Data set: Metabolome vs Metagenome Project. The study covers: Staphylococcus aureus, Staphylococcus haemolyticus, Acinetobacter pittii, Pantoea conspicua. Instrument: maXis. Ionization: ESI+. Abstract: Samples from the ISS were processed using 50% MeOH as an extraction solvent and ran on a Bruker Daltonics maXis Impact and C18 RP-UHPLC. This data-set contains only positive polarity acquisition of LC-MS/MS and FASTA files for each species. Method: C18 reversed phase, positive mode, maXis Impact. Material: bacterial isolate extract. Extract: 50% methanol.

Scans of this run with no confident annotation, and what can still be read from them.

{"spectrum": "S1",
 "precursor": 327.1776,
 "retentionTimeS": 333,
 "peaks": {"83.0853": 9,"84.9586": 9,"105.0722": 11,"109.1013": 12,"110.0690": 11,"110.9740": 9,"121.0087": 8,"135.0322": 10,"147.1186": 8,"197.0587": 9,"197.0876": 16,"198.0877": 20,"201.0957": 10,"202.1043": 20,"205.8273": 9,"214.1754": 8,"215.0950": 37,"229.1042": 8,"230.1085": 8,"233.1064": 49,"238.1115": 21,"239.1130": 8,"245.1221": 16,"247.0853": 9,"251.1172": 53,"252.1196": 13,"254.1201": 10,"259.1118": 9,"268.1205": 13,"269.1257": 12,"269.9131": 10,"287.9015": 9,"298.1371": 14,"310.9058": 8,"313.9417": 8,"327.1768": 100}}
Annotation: Small ions: 109.1013 C8H13+, 83.0853 C6H11+.

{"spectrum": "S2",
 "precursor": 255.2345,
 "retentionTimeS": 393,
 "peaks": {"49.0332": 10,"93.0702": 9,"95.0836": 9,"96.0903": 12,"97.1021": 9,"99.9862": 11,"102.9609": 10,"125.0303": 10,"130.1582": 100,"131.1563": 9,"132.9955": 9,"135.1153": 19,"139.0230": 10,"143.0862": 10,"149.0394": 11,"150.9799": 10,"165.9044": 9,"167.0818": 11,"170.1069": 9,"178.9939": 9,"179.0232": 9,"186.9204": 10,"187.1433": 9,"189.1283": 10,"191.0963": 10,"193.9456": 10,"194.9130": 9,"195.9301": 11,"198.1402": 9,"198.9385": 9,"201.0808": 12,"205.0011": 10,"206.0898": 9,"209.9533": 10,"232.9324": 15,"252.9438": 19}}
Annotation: Unknown.

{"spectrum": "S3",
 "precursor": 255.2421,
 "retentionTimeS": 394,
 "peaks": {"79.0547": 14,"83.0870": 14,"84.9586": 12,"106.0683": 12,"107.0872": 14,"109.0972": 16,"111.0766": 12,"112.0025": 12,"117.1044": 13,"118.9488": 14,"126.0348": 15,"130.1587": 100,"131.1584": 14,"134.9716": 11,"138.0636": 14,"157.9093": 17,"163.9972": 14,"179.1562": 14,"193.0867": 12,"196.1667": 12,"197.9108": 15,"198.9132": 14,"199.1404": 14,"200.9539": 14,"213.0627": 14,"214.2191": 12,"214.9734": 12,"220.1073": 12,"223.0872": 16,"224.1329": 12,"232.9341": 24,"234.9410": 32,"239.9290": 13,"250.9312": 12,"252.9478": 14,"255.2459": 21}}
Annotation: Small ions: 130.1587 C8H20N+.
